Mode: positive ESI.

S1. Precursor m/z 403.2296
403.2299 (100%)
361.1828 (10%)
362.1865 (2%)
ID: Likely formula C18H36O8 ([M+Na]+, ion C18H36NaO8+). Likely class: Organooxygen compounds. This ion alone may not settle the call. tR 196 s.
Annotated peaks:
403.2299 = C18H36NaO8+ precursor
361.1828 = C15H30NaO8+

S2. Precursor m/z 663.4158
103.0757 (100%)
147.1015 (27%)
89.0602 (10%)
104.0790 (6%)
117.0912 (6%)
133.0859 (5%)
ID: [M+H]+ of C30H62O15; best candidate, uncertain: COCCOCCOCCOCCOCCOCCOCCOCCOCCOCCOCCOCCOCCOCCOC. Likely class: Organooxygen compounds. tR 198 s.
Annotated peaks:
147.1015 = C7H15O3+
133.0859 = C6H13O3+
117.0912 = C6H13O2+
103.0757 = C5H11O2+
89.0602 = C4H9O2+
Possible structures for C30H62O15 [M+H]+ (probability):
COCCOCCOCCOCCOCCOCCOCCOCCOCCOCCOCCOCCOCCOCCOC (61%)
not listed (39%)

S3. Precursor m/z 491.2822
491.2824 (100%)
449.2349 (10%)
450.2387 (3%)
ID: Likely formula C22H44O10 ([M+Na]+, ion C22H44NaO10+). This ion alone may not settle the call. tR 206 s.
Annotated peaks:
491.2824 = C22H44NaO10+ precursor
449.2349 = C19H38NaO10+

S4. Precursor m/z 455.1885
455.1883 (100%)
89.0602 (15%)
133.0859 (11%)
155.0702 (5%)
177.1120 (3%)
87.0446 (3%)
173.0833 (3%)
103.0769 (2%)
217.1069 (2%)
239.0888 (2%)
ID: Ion formula probably C20H32NaO10+. tR 192 s.
Annotated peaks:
455.1883 = C20H32NaO10+ precursor
239.0888 = C10H16NaO5+
177.1120 = C8H17O4+
133.0859 = C6H13O3+
103.0769 = C5H11O2+
89.0602 = C4H9O2+
87.0446 = C4H7O2+
Possible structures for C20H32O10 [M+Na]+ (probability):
1,4,7,14,17,20-hexaoxacyclohexacosane-8,13,21,26-tetrone, O=C1CCCCC(=O)OCCOCCOC(=O)CCCCC(=O)OCCOCCO1 (14%)
not listed (86%)

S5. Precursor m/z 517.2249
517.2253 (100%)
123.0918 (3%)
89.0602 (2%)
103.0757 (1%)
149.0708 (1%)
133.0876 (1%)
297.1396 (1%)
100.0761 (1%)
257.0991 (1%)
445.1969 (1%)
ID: By mass alone: 123.0918 C7H11N2+, 89.0602 C4H9O2+. Possible markers: 89.0602 (polyethylene glycol unit). tR 204 s.

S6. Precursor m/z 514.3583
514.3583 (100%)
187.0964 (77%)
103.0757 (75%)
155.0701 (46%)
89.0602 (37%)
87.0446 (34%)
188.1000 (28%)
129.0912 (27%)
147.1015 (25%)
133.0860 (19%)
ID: By mass alone: 89.0602 C4H9O2+, 87.0446 C4H7O2+. Possible markers: 89.0602 (polyethylene glycol unit). tR 206 s.

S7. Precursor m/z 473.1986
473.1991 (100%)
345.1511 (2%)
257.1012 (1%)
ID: Likely formula C20H34O11 ([M+Na]+, ion C20H34NaO11+). Likely class: Carboxylic acids and derivatives. This ion alone may not settle the call. tR 200 s.
Annotated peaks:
473.1991 = C20H34NaO11+ precursor
345.1511 = C14H26NaO8+

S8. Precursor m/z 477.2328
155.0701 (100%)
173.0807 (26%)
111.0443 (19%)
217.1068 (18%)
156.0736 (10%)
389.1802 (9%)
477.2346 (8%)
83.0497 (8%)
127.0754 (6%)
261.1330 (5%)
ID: Likely formula C22H36O11 ([M+H]+, ion C22H37O11+). tR 203 s.
Annotated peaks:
477.2346 = C22H37O11+ precursor
389.1802 = C18H29O9+
261.1330 = C12H21O6+
127.0754 = C7H11O2+
111.0443 = C6H7O2+
83.0497 = C5H7O+
Possible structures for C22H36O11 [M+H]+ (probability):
O=C1CCCCC(=O)OCCOCCOC(=O)CCCCC(=O)OCCOCCOCCO1 (in silico) (20%)
not listed (80%)

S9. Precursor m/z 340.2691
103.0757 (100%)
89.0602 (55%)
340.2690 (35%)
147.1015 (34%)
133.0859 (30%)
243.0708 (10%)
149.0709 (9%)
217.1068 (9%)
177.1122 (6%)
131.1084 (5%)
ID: Likely formula C16H34O6 ([M+NH4]+, ion C16H38NO6+). tR 194 s.
Annotated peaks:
340.2690 = C16H38NO6+ precursor
177.1122 = C8H17O4+
147.1015 = C7H15O3+
133.0859 = C6H13O3+
103.0757 = C5H11O2+
89.0602 = C4H9O2+
Possible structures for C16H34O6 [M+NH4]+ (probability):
CCCCCOCCOCCOCCOCCOCCOC (14%)
CC(C)OCCOCCOCCOCCOCCOC(C)C (5%)
CCC(C)COCCOCCOCCOCCOCCOC (4%)
not listed (77%)

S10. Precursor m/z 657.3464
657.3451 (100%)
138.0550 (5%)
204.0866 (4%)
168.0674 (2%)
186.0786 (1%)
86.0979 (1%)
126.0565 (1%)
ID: By mass alone: 126.0565 C6H8NO2+, 86.0979 C5H12N+. Possible markers: 86.0979 (leucine or isoleucine immonium). tR 195 s.

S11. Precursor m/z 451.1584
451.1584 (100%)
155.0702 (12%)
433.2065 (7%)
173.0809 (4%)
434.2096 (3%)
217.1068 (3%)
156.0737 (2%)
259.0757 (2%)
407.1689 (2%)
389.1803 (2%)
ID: Ion formula probably C21H24N4NaO6+. This ion alone may not settle the call. tR 195 s.
Annotated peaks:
451.1584 = C21H24N4NaO6+ precursor
407.1689 = C20H24N4NaO4+
259.0757 = C18H11O2+

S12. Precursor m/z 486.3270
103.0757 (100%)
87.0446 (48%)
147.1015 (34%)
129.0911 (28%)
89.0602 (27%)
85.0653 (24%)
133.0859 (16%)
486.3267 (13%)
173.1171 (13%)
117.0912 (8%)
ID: [M+NH4]+ of C22H44O10; best candidate, uncertain: C=CCOCCOCCOCCOCCOCCOCCOCCOCCOCCOC. Likely class: Organooxygen compounds. tR 206 s.
Annotated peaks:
486.3267 = C22H48NO10+ precursor
173.1171 = C9H17O3+
147.1015 = C7H15O3+
133.0859 = C6H13O3+
129.0911 = C7H13O2+
117.0912 = C6H13O2+
103.0757 = C5H11O2+
89.0602 = C4H9O2+
87.0446 = C4H7O2+
85.0653 = C5H9O+
Possible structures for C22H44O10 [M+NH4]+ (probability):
C=CCOCCOCCOCCOCCOCCOCCOCCOCCOCCOC (61%)
not listed (39%)

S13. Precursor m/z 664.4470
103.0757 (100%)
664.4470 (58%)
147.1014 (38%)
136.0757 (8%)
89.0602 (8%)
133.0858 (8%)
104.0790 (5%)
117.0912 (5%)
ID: Likely formula C30H62O14 ([M+NH4]+, ion C30H66NO14+). A better scan would help confirm this. tR 193 s.
Annotated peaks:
664.4470 = C30H66NO14+ precursor
147.1014 = C7H15O3+
133.0858 = C6H13O3+
117.0912 = C6H13O2+
103.0757 = C5H11O2+
89.0602 = C4H9O2+

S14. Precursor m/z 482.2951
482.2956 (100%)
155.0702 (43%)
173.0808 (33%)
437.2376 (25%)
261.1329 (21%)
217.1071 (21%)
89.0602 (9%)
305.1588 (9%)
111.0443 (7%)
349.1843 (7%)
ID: Ion formula probably C22H44NO10+. tR 200 s.
Annotated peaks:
482.2956 = C22H44NO10+ precursor
437.2376 = C20H37O10+
349.1843 = C16H29O8+
305.1588 = C14H25O7+
261.1329 = C12H21O6+
111.0443 = C6H7O2+
89.0602 = C4H9O2+

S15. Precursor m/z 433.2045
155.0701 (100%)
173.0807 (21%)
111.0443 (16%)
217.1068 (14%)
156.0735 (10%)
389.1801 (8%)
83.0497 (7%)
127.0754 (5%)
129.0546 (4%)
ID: [M+H]+ of C20H32O10; best candidate, uncertain: 1,4,7,14,17,20-hexaoxacyclohexacosane-8,13,21,26-tetrone, O=C1CCCCC(=O)OCCOCCOC(=O)CCCCC(=O)OCCOCCO1. Likely class: Carboxylic acids and derivatives. tR 193 s.
Annotated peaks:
389.1801 = C18H29O9+
129.0546 = C6H9O3+
127.0754 = C7H11O2+
111.0443 = C6H7O2+
83.0497 = C5H7O+
Possible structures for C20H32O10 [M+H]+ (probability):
1,4,7,14,17,20-hexaoxacyclohexacosane-8,13,21,26-tetrone, O=C1CCCCC(=O)OCCOCCOC(=O)CCCCC(=O)OCCOCCO1 (67%)
not listed (33%)

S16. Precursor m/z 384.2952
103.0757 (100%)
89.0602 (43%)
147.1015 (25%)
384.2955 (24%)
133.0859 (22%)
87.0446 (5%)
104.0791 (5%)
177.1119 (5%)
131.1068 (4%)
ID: Likely formula C18H38O7 ([M+NH4]+, ion C18H42NO7+). Likely class: Organooxygen compounds. tR 201 s.
Annotated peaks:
384.2955 = C18H42NO7+ precursor
177.1119 = C8H17O4+
147.1015 = C7H15O3+
133.0859 = C6H13O3+
131.1068 = C7H15O2+
103.0757 = C5H11O2+
89.0602 = C4H9O2+
87.0446 = C4H7O2+
Possible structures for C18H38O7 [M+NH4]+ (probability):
CCCCCOCCOCCOCCOCCOCCOCCOC (18%)
CCC(C)COCCOCCOCCOCCOCCOCCOC (14%)
CC(C)OCCOCCOCCOCCOCCOCCOC(C)C (6%)
COCCOCCOCCOCCOCCOCCOCCC(C)C (5%)
not listed (57%)

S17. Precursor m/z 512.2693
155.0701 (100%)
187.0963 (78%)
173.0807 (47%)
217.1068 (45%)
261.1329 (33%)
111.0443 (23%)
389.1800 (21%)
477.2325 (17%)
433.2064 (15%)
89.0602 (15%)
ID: Ion formula probably C22H42NO12+. tR 204 s.
Annotated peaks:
477.2325 = C22H37O11+
433.2064 = C20H33O10+
261.1329 = C12H21O6+
187.0963 = C9H15O4+
111.0443 = C6H7O2+
89.0602 = C4H9O2+
Possible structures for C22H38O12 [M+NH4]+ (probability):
O=C(CCCCC(=O)OCCOC(=O)CCCCC(=O)OCCOCCO)OCCOCCO (in silico) (15%)
not listed (85%)

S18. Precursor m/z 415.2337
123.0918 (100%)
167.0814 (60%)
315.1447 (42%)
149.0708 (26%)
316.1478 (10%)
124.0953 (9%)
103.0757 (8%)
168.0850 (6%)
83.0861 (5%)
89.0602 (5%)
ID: Ion formula probably C22H31N4O4+. tR 204 s.
Annotated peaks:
315.1447 = C16H19N4O3+
167.0814 = C8H11N2O2+
149.0708 = C8H9N2O+
123.0918 = C7H11N2+
103.0757 = C5H11O2+
83.0861 = C6H11+

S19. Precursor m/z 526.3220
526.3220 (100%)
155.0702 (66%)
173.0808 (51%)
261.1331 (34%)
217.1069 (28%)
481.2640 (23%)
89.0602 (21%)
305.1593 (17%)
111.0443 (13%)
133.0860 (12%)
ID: Ion formula probably C24H48NO11+. tR 206 s.
Annotated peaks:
526.3220 = C24H48NO11+ precursor
481.2640 = C22H41O11+
305.1593 = C14H25O7+
261.1331 = C12H21O6+
133.0860 = C6H13O3+
111.0443 = C6H7O2+
89.0602 = C4H9O2+

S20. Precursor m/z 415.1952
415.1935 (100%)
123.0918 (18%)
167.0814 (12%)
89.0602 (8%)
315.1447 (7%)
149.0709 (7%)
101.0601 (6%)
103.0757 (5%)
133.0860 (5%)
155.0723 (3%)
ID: The ion is C18H32NaO9+. This ion alone may not settle the call. tR 199 s.

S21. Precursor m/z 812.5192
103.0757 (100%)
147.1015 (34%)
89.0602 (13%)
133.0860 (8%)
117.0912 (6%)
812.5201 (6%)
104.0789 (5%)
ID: [M+NH4]+ of C36H74O18; best candidate, uncertain: COCCOCCOCCOCCOCCOCCOCCOCCOCCOCCOCCOCCOCCOCCOCCOCCOCCOC. Likely class: Organooxygen compounds. tR 207 s.
Annotated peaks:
812.5201 = C36H78NO18+ precursor
147.1015 = C7H15O3+
133.0860 = C6H13O3+
117.0912 = C6H13O2+
103.0757 = C5H11O2+
89.0602 = C4H9O2+
Possible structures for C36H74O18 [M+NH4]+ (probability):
COCCOCCOCCOCCOCCOCCOCCOCCOCCOCCOCCOCCOCCOCCOCCOCCOCCOC (58%)
COCCOCCOCCOCCOCCOCC(COCCOCCOCCOCCOCCOC)OCCOCCOCCOCCOCCOC (5%)
not listed (37%)

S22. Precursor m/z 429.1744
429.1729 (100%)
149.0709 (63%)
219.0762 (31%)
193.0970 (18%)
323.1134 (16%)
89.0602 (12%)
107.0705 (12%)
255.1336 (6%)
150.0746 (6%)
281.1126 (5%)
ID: The ion is C18H30NaO10+. This ion alone may not settle the call. tR 194 s.

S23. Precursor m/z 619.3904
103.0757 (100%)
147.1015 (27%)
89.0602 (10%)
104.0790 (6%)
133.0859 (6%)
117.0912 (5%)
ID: [M+H]+ of C28H58O14; best candidate, uncertain: COCCOCCOCCOCCOCCOCCOCCOCCOCCOCCOCCOCCOCCOC. tR 195 s.
Annotated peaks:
147.1015 = C7H15O3+
133.0859 = C6H13O3+
117.0912 = C6H13O2+
103.0757 = C5H11O2+
89.0602 = C4H9O2+
Possible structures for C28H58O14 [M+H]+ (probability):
COCCOCCOCCOCCOCCOCCOCCOCCOCCOCCOCCOCCOCCOC (60%)
not listed (40%)

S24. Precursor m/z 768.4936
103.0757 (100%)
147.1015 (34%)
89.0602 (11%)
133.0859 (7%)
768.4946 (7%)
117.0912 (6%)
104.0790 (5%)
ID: [M+NH4]+ of C34H70O17; best candidate, uncertain: COCCOCCOCCOCCOCCOCCOCCOCCOCCOCCOCCOCCOCCOCCOCCOCCOC. Likely class: Organooxygen compounds. tR 205 s.
Annotated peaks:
768.4946 = C34H74NO17+ precursor
147.1015 = C7H15O3+
133.0859 = C6H13O3+
117.0912 = C6H13O2+
103.0757 = C5H11O2+
89.0602 = C4H9O2+
Possible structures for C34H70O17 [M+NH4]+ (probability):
COCCOCCOCCOCCOCCOCCOCCOCCOCCOCCOCCOCCOCCOCCOCCOCCOC (64%)
not listed (36%)

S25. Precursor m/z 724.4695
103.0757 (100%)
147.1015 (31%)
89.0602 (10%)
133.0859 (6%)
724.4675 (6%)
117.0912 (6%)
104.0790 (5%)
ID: [M+NH4]+ of C32H66O16; best candidate, uncertain: COCCOCCOCCOCCOCCOCCOCCOCCOCCOCCOCCOCCOCCOCCOCCOC. Likely class: Organooxygen compounds. tR 202 s.
Annotated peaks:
724.4675 = C32H70NO16+ precursor
147.1015 = C7H15O3+
133.0859 = C6H13O3+
117.0912 = C6H13O2+
103.0757 = C5H11O2+
89.0602 = C4H9O2+
Possible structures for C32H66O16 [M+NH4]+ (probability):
COCCOCCOCCOCCOCCOCCOCCOCCOCCOCCOCCOCCOCCOCCOCCOC (67%)
not listed (33%)

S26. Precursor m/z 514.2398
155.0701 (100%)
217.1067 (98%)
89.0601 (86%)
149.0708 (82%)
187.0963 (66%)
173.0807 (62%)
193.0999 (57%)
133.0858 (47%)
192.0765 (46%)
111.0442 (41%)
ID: Likely formula C23H35N3O10 ([M+H]+, ion C23H36N3O10+). tR 198 s.
Annotated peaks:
192.0765 = C9H10N3O2+
187.0963 = C9H15O4+
149.0708 = C8H9N2O+
133.0858 = C6H13O3+
111.0442 = C6H7O2+
89.0601 = C4H9O2+

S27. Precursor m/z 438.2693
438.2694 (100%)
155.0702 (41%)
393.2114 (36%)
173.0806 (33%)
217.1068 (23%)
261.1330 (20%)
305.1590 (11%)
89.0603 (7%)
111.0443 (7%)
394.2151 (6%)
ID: Mass differences fit C2H7N to 393.2114. By mass alone: 89.0603 C4H9O2+. Possible markers: 89.0603 (polyethylene glycol unit). Tentative formulas, best first: C20H40NO9+ (score 0.49, explains 87%); C24H40NO4S+ (score 0.11, explains 91%). tR 194 s.

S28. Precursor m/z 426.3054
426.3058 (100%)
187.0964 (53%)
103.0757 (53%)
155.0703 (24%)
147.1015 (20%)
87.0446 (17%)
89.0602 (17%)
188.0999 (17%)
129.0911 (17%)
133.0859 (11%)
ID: Ion formula probably C20H44NO8+. This ion alone may not settle the call. tR 196 s.
Annotated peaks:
426.3058 = C20H44NO8+ precursor
187.0964 = C9H15O4+
147.1015 = C7H15O3+
133.0859 = C6H13O3+
129.0911 = C7H13O2+
103.0757 = C5H11O2+
89.0602 = C4H9O2+
87.0446 = C4H7O2+

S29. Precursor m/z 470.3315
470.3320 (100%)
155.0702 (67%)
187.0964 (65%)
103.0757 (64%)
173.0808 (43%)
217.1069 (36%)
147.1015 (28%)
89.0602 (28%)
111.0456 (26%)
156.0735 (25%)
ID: By mass alone: 111.0456 C6H7O2+, 89.0602 C4H9O2+. Possible markers: 89.0602 (polyethylene glycol unit). tR 202 s.

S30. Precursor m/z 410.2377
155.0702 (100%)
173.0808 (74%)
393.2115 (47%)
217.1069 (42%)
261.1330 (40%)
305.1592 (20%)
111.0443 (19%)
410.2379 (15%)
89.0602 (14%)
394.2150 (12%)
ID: Likely formula C18H32O9 ([M+NH4]+, ion C18H36NO9+). tR 197 s.
Annotated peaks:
410.2379 = C18H36NO9+ precursor
393.2115 = C18H33O9+
305.1592 = C14H25O7+
261.1330 = C12H21O6+
111.0443 = C6H7O2+
89.0602 = C4H9O2+
Possible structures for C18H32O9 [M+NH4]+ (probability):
O=C1CCCCC(=O)OCCOCCOCCOCCOCCOCCO1 (in silico) (12%)
not listed (88%)

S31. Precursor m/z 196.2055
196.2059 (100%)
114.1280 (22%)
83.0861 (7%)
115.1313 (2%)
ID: [M+H]+ of C13H25N, probably N,N-Dicyclohexylmethylamine, CN(C1CCCCC1)C1CCCCC1. Likely class: Organonitrogen compounds. tR 199 s.
Annotated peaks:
196.2059 = C13H26N+ precursor
114.1280 = C7H16N+ (*N(C)C1CCCCC1)
83.0861 = C6H11+ (*C1CCCCC1)
Possible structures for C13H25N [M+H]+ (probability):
N,N-Dicyclohexylmethylamine, CN(C1CCCCC1)C1CCCCC1 (88%)
N-hept-6-enylcyclohexanamine, C=CCCCCCNC1CCCCC1 (5%)
not listed (7%)

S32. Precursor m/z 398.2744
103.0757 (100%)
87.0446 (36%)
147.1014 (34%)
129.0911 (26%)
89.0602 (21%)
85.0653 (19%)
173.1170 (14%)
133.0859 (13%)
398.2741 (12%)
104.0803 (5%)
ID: [M+NH4]+ of C18H36O8; best candidate, uncertain: C=CCOCCOCCOCCOCCOCCOCCOCCOC. tR 200 s.
Annotated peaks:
398.2741 = C18H40NO8+ precursor
173.1170 = C9H17O3+
147.1014 = C7H15O3+
133.0859 = C6H13O3+
129.0911 = C7H13O2+
103.0757 = C5H11O2+
89.0602 = C4H9O2+
87.0446 = C4H7O2+
85.0653 = C5H9O+
Possible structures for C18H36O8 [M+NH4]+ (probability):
C=CCOCCOCCOCCOCCOCCOCCOCCOC (69%)
not listed (31%)

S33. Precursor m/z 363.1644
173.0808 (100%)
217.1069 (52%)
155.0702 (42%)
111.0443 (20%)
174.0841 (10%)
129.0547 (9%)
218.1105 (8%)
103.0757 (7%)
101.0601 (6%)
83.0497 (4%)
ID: [M+H]+ of C16H26O9; best candidate, uncertain: O=C(O)CCCCC(=O)OCCOCCOC(=O)CCCCC(=O)O. tR 193 s.
Annotated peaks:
129.0547 = C6H9O3+
111.0443 = C6H7O2+
103.0757 = C5H11O2+
101.0601 = C5H9O2+
83.0497 = C5H7O+
Possible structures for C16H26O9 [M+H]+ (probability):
O=C(O)CCCCC(=O)OCCOCCOC(=O)CCCCC(=O)O (57%)
not listed (43%)

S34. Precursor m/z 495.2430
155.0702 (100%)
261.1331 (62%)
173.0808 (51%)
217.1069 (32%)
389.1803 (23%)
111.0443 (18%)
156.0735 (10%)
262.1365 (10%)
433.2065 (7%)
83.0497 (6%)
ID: Ion formula probably C22H39O12+. This ion alone may not settle the call. tR 207 s.
Annotated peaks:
433.2065 = C20H33O10+
389.1803 = C18H29O9+
261.1331 = C12H21O6+
111.0443 = C6H7O2+
83.0497 = C5H7O+

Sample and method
Species: Homo sapiens
Instrument: Q Exactive
Study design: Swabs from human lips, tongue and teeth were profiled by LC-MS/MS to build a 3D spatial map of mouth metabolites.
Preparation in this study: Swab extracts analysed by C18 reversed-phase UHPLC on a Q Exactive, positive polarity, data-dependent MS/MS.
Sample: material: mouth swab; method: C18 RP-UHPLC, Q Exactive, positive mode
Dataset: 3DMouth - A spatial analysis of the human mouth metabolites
